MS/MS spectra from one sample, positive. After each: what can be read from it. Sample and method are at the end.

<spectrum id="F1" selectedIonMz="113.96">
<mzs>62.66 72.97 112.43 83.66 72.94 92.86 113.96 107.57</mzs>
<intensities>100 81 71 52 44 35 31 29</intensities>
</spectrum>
Likely inorganic or metal-containing ion. This scan alone may not settle the call. It comes off at 169 s. Collision energy 5.

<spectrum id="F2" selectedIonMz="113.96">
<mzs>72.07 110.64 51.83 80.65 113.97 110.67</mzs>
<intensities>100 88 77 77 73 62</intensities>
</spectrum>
Likely inorganic or metal-containing ion. This scan alone may not settle the call. It comes off at 179 s. Collision energy 5.

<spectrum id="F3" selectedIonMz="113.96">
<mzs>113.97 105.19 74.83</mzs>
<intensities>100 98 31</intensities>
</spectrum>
Likely inorganic or metal-containing ion. This scan alone may not settle the call. It comes off at 233 s. Collision energy 5.

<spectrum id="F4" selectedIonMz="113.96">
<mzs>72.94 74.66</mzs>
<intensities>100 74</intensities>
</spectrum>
Likely inorganic or metal-containing ion. This scan alone may not settle the call. It comes off at 233 s. Collision energy 5.

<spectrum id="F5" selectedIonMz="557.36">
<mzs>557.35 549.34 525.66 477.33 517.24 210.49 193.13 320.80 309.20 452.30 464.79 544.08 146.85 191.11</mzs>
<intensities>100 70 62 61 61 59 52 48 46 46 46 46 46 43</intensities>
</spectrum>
Likely multiply charged ion. This ion alone may not settle the call. It comes off at 636 s. Collision energy 5.

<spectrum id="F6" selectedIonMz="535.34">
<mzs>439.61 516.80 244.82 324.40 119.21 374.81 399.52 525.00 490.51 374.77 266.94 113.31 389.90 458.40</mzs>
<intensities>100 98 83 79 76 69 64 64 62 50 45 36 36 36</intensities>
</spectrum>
Likely multiply charged ion. This ion alone may not settle the call. It comes off at 636 s. Collision energy 5.

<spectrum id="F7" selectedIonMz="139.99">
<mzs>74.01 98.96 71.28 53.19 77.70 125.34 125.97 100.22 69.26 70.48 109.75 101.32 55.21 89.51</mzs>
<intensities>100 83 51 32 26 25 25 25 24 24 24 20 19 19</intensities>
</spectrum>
Likely inorganic or metal-containing ion. This scan alone may not settle the call. It comes off at 640 s. Collision energy 5.

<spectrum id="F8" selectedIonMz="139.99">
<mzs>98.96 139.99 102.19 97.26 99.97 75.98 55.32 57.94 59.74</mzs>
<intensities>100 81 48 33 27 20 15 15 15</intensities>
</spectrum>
Likely inorganic or metal-containing ion. This scan alone may not settle the call. It comes off at 661 s. Collision energy 5.

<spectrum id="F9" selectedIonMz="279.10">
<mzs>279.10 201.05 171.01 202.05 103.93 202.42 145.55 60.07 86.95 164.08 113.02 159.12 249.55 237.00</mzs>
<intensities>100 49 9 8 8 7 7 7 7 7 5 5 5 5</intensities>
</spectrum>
Best ion formula, uncertain: C13H15N2O5+. The call may need more than this one scan. It comes off at 669 s. Collision energy 5.

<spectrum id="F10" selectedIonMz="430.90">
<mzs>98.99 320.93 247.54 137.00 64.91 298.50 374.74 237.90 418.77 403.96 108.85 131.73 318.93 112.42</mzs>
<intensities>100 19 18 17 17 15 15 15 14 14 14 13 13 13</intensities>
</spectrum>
Likely inorganic or metal-containing ion. This scan alone may not settle the call. It comes off at 671 s. Collision energy 5.

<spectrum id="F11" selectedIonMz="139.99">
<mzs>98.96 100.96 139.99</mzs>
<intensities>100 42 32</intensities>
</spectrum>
Likely inorganic or metal-containing ion. This scan alone may not settle the call. It comes off at 682 s. Collision energy 5.

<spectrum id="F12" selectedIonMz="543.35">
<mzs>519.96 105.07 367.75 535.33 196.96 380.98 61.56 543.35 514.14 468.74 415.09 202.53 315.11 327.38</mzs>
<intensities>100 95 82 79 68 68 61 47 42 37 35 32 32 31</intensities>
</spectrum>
Likely multiply charged ion. This ion alone may not settle the call. The spectrum may be mixed. It comes off at 703 s. Collision energy 5.

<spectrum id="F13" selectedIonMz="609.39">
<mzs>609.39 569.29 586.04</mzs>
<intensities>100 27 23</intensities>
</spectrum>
Likely multiply charged ion. This ion alone may not settle the call. The spectrum may be mixed. It comes off at 703 s. Collision energy 5.

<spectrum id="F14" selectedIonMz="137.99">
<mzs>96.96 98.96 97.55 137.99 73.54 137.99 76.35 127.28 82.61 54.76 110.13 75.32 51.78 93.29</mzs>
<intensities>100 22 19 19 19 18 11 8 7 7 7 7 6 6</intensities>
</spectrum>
Likely inorganic or metal-containing ion. This scan alone may not settle the call. It comes off at 898 s. Collision energy 5.

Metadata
Instrument: Waters SYNAPT G2-S
